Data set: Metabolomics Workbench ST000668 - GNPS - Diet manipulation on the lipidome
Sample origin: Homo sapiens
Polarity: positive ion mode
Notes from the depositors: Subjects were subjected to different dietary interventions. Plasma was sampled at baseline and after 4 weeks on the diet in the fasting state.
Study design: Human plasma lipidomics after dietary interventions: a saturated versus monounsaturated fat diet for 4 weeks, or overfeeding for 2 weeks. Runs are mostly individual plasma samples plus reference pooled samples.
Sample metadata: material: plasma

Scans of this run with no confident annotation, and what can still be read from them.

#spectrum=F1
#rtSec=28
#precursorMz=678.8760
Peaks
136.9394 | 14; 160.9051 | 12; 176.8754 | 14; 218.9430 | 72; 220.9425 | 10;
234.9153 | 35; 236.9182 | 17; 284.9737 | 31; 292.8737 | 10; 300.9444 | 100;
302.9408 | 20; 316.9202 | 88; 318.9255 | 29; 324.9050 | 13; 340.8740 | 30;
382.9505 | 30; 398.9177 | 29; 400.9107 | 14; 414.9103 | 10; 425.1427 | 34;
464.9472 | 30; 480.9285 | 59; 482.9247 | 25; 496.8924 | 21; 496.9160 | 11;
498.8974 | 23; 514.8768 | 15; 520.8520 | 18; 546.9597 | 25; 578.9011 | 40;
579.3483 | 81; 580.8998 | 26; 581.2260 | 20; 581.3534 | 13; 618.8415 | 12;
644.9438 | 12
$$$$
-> Reads as inorganic or metal-containing ion. Confidence 0.80.

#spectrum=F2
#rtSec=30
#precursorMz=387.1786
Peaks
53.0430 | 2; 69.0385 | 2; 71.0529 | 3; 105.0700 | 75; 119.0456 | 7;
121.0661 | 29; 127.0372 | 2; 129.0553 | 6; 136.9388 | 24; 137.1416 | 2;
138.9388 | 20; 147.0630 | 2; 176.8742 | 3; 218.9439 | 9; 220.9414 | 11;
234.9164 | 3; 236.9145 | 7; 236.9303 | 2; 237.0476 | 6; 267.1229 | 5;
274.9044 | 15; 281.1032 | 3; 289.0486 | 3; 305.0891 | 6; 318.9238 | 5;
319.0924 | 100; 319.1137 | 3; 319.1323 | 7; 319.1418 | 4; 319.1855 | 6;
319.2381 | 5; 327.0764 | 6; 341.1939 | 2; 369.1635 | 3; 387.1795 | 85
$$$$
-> Tentative composition C22H27O6+.

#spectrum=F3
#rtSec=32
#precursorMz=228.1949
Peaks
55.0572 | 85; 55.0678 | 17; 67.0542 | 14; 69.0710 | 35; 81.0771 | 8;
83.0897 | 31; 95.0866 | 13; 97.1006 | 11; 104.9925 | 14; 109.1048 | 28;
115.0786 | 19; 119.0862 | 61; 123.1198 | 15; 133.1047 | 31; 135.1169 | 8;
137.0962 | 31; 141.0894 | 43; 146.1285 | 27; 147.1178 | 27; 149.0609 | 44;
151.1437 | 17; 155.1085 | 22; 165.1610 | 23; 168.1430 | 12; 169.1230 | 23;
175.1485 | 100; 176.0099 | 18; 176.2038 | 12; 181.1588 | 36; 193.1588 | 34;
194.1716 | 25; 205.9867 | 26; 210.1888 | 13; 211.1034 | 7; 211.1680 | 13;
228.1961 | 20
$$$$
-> Ion formula C13H26NO2+; adduct and structure open. Some main peaks are unassigned, so the spectrum may be mixed.

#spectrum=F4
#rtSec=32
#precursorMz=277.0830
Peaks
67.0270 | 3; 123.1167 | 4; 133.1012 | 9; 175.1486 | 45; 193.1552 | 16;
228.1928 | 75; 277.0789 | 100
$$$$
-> Small ions: 133.1012 C10H13+, 123.1167 C9H15+. Formula: undetermined. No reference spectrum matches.

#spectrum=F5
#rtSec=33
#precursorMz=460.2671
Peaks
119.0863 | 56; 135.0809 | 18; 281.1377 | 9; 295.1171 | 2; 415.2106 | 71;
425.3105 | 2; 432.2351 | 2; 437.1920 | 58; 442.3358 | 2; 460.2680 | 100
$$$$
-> Mass differences fit C2H7N to 415.2106. Small ions: 135.0809 C9H11O+. Formula: undetermined. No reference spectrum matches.

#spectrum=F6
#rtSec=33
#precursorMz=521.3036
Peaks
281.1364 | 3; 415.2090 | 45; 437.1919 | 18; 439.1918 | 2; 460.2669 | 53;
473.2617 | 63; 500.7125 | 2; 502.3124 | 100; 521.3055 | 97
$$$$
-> Tentative composition C24H50KO9+. This scan alone may not settle the call. Some main peaks are unassigned, so the spectrum may be mixed.

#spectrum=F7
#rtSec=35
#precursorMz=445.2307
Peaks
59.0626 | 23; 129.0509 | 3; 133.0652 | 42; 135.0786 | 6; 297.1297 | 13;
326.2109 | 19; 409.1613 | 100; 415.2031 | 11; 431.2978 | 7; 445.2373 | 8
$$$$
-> Ion formula C24H33N2O6+; adduct and structure open. This ion alone may not settle the call. Some main peaks are unassigned, so the spectrum may be mixed.

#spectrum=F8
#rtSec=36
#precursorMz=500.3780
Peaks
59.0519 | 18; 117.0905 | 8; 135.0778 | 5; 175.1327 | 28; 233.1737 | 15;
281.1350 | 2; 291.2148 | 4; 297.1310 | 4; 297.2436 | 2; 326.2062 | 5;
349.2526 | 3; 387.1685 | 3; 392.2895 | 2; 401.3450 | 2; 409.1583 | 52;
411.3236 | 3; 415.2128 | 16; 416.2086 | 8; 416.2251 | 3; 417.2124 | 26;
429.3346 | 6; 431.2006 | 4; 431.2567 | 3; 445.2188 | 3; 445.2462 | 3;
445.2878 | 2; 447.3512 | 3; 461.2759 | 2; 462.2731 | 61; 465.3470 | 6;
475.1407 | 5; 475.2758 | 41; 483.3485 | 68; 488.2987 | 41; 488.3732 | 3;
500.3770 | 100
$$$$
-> Tentative composition C24H54NO9+. This scan alone may not settle the call. Some main peaks are unassigned, so the spectrum may be mixed.
